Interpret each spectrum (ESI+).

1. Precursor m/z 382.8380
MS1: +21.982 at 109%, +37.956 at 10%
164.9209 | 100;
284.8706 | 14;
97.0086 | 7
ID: Likely inorganic or metal-containing ion. Estimated probability 0.80. RT 33.1 min. Collision energy 27.5.

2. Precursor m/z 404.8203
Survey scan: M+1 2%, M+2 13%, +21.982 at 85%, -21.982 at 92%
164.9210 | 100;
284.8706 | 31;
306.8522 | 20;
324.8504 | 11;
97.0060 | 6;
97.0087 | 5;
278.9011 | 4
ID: Likely inorganic or metal-containing ion. Estimated probability 0.80. RT 33.1 min. Collision energy 27.5.

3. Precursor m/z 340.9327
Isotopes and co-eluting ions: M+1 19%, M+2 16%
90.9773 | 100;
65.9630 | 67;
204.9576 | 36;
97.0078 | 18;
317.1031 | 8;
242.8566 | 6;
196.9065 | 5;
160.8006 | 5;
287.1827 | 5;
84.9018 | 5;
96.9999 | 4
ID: Likely inorganic or metal-containing ion. Estimated probability 0.80. RT 33.1 min. Collision energy 27.5.

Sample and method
Organism: Homo sapiens
Acquired on: Thermo Q Exactive Orbitrap
Extract: ACN phase
Treatment: adipogenic differentiation cocktail
Strain: TERT-hWA
Material: Adipocyte spheroids
Time: day 19
Method: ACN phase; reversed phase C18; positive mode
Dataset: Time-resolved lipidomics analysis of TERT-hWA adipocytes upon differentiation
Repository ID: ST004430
